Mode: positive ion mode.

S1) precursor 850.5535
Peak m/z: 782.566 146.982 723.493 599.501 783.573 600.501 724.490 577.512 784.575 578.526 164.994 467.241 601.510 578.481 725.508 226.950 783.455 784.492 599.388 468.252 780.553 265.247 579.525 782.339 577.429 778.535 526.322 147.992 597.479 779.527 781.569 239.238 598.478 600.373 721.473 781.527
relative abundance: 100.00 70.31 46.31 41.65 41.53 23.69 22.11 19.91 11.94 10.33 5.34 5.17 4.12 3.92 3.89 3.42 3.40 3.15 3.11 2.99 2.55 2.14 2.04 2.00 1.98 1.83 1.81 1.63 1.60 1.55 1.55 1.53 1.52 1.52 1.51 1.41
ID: Ion formula probably C45H82NNaO10P+. Another ion of the same compound would help confirm this. Confidence 0.62. Retention 11.9 min.

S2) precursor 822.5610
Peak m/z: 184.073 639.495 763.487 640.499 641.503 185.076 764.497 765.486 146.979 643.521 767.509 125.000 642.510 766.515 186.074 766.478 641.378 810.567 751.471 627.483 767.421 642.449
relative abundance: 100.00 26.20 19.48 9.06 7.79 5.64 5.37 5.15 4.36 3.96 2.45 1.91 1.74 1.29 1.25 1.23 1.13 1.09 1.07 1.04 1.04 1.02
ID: A weak lead: PC 38:6;O, C46H80NO9P, [M+H]+. Confidence 0.52. Retention 7.0 min.
Annotated peaks: 763.487: C43H72O9P+ (loss of C3H9N)

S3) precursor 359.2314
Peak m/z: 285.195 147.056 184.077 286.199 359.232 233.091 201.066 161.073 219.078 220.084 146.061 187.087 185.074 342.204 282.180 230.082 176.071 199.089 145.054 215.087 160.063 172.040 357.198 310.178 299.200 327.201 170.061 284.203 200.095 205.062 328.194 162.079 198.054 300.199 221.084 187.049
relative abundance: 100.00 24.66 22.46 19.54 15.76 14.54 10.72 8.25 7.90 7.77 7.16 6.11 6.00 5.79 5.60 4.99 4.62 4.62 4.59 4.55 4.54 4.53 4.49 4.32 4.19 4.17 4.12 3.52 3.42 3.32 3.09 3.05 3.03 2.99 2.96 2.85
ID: Likely formula C21H30N2O3 ([M+H]+, ion C21H31N2O3+). Confidence 0.76. Retention 5.6 min.
Annotated peaks: 359.232: C21H31N2O3+ precursor; 342.204: C21H28NO3+ (loss of NH3); 310.178: C20H24NO2+ (loss of CH7NO); 299.200: C20H27O2+ (loss of CH4N2O); 285.195: C18H25N2O+ (loss of C3H6O2); 233.091: C12H13N2O3+; 230.082: C13H12NO3+; 219.078: C11H11N2O3+; 201.066: C11H9N2O2+; 187.087: C11H11N2O+; 176.071: C10H10NO2+; 172.040: C10H6NO2+; 170.061: C11H8NO+; 147.056: C8H7N2O+; 146.061: C9H8NO+

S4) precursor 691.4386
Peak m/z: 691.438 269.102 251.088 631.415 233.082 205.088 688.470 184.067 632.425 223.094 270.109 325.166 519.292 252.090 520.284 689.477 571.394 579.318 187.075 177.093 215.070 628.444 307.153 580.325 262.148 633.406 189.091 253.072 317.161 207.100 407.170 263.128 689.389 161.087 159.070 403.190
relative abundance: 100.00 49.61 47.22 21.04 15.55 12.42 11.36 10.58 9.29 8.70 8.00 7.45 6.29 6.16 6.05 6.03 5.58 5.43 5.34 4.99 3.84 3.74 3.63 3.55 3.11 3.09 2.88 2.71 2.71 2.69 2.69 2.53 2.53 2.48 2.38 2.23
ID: Ion formula probably C37H64NaO10+. Confidence 0.59. Retention 8.6 min.
Annotated peaks: 691.438: C37H64NaO10+ precursor; 631.415: C35H60NaO8+ (loss of C2H4O2); 579.318: C29H48NaO10+; 519.292: C27H44NaO8+; 407.170: C19H28NaO8+; 403.190: C17H32NaO9+; 325.166: C17H25O6+; 317.161: C15H25O7+; 253.072: C12H13O6+; 251.088: C11H16NaO5+; 233.082: C13H13O4+; 223.094: C10H16NaO4+; 215.070: C13H11O3+; 189.091: C12H13O2+; 187.075: C12H11O2+

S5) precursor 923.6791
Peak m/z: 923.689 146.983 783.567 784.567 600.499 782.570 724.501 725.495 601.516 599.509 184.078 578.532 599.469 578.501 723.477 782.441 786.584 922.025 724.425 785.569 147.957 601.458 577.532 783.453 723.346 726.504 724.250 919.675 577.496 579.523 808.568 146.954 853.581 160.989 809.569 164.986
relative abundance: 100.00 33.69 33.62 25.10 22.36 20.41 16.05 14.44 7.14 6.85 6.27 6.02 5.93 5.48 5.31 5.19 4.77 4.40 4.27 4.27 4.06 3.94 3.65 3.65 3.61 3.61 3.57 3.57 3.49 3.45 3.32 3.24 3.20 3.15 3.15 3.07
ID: A weak lead: PC 44:6;O, C52H92NO9P, [M+NH4]+. Confidence 0.59. Retention 9.7 min.
Annotated peaks: 923.689: C52H96N2O9P+ precursor; 809.569: C46H82O9P+; 783.567: C43H80N2O8P+; 782.570: C44H81NO8P+; 600.499: C38H66NO4+; 578.532: C40H68NO+

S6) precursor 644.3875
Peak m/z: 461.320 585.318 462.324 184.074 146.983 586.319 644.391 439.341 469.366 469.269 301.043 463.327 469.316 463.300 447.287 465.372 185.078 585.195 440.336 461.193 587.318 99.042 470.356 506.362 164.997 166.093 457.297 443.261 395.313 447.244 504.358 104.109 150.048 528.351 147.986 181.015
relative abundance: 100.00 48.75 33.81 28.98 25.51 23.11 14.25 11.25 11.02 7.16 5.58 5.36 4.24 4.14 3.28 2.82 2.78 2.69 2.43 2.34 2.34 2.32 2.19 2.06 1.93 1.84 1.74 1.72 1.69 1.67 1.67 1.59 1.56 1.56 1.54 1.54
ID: Likely the lipid PC 23:1;O (C31H60NO9P, [M+Na]+). Confidence 0.90. Retention 6.7 min.
Annotated peaks: 644.391: C31H60NNaO9P+ precursor; 585.318: C28H51NaO9P+ (loss of C3H9N); 469.269: C23H43NaO6P+; 463.300: C25H44NaO6+

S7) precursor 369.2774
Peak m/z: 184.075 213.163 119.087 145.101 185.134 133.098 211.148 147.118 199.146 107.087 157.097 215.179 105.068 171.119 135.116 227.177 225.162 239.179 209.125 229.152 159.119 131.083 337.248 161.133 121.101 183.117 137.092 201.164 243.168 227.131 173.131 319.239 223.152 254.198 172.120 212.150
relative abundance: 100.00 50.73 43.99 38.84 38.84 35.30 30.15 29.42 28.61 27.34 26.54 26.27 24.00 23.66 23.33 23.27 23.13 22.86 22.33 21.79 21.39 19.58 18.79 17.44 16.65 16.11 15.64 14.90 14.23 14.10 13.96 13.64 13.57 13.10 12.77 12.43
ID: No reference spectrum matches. Formula: undetermined. Low-mass fragments fit 161.133 C12H17+, 145.101 C11H13+, 121.101 C9H13+, 107.087 C8H11+. Retention 5.6 min.

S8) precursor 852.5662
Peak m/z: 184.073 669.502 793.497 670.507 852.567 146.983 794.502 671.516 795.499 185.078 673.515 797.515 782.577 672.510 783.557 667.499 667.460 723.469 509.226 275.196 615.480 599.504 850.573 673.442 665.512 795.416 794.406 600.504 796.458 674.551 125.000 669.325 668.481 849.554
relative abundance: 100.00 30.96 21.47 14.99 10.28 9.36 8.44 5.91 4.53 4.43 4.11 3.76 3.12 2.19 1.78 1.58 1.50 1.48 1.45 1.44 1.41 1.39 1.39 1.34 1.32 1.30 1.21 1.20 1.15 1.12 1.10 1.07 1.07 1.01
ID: Ion formula probably C45H84NNaO10P+. Confidence 0.53. Retention 7.4 min.
Annotated peaks: 852.567: C45H84NNaO10P+ precursor; 793.497: C42H75NaO10P+ (loss of C3H9N)

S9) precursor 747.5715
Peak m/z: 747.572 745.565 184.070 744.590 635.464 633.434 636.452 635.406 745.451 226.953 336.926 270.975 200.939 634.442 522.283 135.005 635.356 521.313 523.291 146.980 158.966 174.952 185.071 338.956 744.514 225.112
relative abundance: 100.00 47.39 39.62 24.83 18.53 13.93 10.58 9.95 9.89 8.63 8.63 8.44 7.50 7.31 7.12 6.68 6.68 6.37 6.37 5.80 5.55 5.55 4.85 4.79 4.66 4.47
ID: Ion formula probably C41H81NO8P+. The selected precursor is its M+1 isotope peak. Retention 10.2 min.

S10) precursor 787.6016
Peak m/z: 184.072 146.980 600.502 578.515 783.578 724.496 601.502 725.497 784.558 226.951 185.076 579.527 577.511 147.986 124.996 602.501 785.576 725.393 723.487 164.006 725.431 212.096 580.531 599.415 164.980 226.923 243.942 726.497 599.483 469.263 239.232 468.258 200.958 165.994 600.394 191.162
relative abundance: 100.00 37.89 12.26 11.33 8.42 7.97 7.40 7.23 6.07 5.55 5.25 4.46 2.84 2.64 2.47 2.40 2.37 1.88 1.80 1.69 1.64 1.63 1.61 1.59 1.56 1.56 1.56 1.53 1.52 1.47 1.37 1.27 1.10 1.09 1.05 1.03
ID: Ion formula probably C43H84N2O8P+. Another ion of the same compound would help confirm this. Confidence 0.50. Retention 12.1 min.
Annotated peaks: 578.515: C36H68NO4+

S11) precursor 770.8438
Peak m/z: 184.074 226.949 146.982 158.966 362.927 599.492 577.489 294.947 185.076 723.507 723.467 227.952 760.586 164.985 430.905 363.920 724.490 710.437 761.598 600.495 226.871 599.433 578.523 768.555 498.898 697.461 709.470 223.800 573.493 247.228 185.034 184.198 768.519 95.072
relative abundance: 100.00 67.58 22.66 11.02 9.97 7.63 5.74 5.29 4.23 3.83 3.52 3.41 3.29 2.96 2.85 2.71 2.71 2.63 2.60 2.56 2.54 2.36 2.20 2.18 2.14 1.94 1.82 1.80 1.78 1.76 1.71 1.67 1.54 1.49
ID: Reads as salt cluster ion (C11H7O18F6Na10+). This scan alone may not settle the call. Confidence 0.86. Retention 12.1 min.

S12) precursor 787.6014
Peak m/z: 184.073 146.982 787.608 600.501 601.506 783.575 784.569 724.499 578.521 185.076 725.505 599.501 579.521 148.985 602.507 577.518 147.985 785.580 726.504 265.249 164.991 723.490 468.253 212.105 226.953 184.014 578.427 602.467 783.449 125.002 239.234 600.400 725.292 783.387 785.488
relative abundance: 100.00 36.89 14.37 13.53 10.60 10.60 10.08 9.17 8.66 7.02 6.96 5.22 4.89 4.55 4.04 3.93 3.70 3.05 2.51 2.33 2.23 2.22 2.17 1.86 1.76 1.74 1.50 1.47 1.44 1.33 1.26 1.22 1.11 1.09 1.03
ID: Ion formula probably C44H85NO8P+. The selected precursor is its M+1 isotope peak. Confidence 0.83. Retention 10.2 min.

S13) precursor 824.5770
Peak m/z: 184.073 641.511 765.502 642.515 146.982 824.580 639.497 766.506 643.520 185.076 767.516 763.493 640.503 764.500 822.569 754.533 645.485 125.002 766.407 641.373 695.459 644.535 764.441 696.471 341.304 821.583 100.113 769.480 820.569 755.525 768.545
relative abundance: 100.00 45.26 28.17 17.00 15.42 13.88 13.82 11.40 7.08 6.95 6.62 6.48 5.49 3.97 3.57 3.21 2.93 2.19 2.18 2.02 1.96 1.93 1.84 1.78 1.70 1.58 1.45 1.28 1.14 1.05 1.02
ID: Ion formula probably C44H84NNaO9P+. Confidence 0.54. Retention 7.5 min.
Annotated peaks: 824.580: C44H84NNaO9P+ precursor; 767.516: C41H77NaO9P+ (loss of C3H7N); 765.502: C41H75NaO9P+ (loss of C3H9N)

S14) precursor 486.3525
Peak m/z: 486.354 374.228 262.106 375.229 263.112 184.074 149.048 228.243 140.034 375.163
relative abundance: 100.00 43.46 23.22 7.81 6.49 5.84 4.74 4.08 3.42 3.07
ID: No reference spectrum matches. Formula candidates: C25H48N3O6+ 0.08. Low-mass fragments fit 140.034 C6H6NO3+. Retention 8.3 min.

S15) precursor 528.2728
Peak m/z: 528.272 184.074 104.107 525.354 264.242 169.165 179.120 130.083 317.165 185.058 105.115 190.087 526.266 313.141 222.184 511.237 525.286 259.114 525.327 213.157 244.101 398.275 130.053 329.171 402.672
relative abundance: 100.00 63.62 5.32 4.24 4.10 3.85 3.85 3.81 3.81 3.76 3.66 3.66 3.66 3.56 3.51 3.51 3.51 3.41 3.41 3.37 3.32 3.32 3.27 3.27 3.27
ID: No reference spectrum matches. Formula: undetermined. Low-mass fragments fit 105.115 C3H13N4+, 104.107 C5H14NO+. Retention 5.3 min.

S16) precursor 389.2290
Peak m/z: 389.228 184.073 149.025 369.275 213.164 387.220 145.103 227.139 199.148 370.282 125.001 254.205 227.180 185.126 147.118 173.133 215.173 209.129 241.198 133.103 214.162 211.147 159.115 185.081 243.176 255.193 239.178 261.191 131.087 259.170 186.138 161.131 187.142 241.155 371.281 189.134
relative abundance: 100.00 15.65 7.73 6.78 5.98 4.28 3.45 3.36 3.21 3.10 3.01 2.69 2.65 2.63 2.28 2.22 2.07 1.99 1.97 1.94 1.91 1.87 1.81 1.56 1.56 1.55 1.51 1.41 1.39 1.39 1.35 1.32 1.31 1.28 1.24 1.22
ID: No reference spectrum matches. Formula: undetermined. Low-mass fragments fit 173.133 C13H17+, 147.118 C11H15+. Retention 5.6 min.

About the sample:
Source given for the study: animalia
Acquired on: maXis
Preparation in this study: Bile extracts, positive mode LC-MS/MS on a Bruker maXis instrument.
Method: positive mode LC-MS/MS, maXis
Material: bile
Project: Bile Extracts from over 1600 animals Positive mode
Keywords: Bile Acids, Animals, Bile Salts
Repository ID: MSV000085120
